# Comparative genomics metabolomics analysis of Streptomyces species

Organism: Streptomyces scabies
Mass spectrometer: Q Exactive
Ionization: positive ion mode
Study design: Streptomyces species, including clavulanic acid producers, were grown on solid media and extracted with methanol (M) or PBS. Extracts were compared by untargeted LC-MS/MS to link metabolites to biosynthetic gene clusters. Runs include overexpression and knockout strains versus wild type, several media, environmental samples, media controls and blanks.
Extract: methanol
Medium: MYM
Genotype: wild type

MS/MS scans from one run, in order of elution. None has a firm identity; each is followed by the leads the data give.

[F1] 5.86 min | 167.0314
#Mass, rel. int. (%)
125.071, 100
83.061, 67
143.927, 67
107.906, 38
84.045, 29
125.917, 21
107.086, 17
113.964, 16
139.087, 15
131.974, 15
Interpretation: Composition C6H8NaO4+; not identified further. This ion alone may not settle the call. Much of the strong signal is not assigned to this ion.

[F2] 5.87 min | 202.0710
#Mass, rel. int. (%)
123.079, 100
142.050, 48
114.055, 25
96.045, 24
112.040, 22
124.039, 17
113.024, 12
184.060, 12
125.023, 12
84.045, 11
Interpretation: Composition C8H12NO5+; not identified further.
Chance of each structure for C8H13NO6 [M+H-H2O]+: CC(=O)NC1C(=O)OC(CO)C(O)C1O: 0.08; CC(=O)NC(C=O)C(O)C(=O)C(O)CO (in silico): 0.03; something else: 0.89
Assigned peaks: 84.045: C4H6NO+; 96.045: C5H6NO+; 112.040: C5H6NO2+ (loss of C3H6O3); 113.024: C5H5O3+ (loss of C3H7NO2); 114.055: C5H8NO2+ (loss of C3H4O3); 124.039: C6H6NO2+ (loss of C2H6O3); 125.023: C6H5O3+ (loss of C2H7NO2); 142.050: C6H8NO3+ (loss of C2H4O2); 184.060: C8H10NO4+ (loss of H2O)

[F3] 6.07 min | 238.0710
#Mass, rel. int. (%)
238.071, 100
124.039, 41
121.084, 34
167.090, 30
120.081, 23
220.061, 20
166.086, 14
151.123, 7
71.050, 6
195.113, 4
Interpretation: Best ion formula, uncertain: C11H12NO5+.
Assigned peaks: 71.050: C4H7O+; 120.081: C8H10N+; 124.039: C6H6NO2+; 166.086: C9H12NO2+ (loss of C2O3); 220.061: C11H10NO4+ (loss of H2O); 238.071: C11H12NO5+ precursor

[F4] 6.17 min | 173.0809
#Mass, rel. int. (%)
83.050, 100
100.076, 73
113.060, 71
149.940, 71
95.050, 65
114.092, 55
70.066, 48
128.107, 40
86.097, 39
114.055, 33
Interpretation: Mass differences fit C2H4O2 to 113.060. Small ions: 114.055 C5H8NO2+, 113.060 C6H9O2+, 100.076 C5H10NO+, 95.050 C6H7O+, 83.050 C5H7O+.

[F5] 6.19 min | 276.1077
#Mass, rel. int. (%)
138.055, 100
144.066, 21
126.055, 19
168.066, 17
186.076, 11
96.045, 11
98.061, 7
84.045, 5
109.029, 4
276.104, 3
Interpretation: Likely N-Acetylmuramic Acid, CC(=O)NC1C(O)OC(CO)C(O)C1OC(C)C(=O)O (C11H19NO8, [M+H-H2O]+). Likely class: Organooxygen compounds.
Chance of each structure: N-Acetylmuramic Acid, CC(=O)NC1C(O)OC(CO)C(O)C1OC(C)C(=O)O as [M+H-H2O]+: 0.77; CC(O)=NC1C2OCC(O2)C(O)C1OC(C)C(=O)O as [M+H]+: 0.13; something else: 0.10
Assigned peaks: 84.045: C4H6NO+; 96.045: C5H6NO+; 98.061: C5H8NO+; 126.055: C6H8NO2+; 138.055: C7H8NO2+; 144.066: C6H10NO3+; 168.066: C8H10NO3+; 186.076: C8H12NO4+ (loss of C3H6O3)

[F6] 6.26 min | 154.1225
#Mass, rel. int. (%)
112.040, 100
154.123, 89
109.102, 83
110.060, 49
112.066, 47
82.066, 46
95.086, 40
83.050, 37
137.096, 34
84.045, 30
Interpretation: Composition C9H16NO+; not identified further.
Assigned peaks: 82.066: C5H8N+ (loss of C4H8O); 83.050: C5H7O+ (loss of C4H9N); 84.045: C4H6NO+ (loss of C5H10); 95.086: C7H11+ (loss of C2H5NO); 109.102: C8H13+ (loss of CH3NO); 110.060: C6H8NO+ (loss of C3H8); 137.096: C9H13O+ (loss of NH3); 154.123: C9H16NO+ precursor

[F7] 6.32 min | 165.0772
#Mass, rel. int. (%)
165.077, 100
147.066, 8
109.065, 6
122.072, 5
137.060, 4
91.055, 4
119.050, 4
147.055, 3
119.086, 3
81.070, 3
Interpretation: Ion C7H9N4O+, likely [M+H]+ of C7H8N4O; structure open.

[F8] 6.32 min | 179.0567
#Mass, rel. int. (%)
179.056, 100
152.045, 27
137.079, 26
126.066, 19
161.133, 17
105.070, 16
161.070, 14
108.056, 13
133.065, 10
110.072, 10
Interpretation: Best ion formula, uncertain: C7H7N4O2+. A better scan would help confirm this.
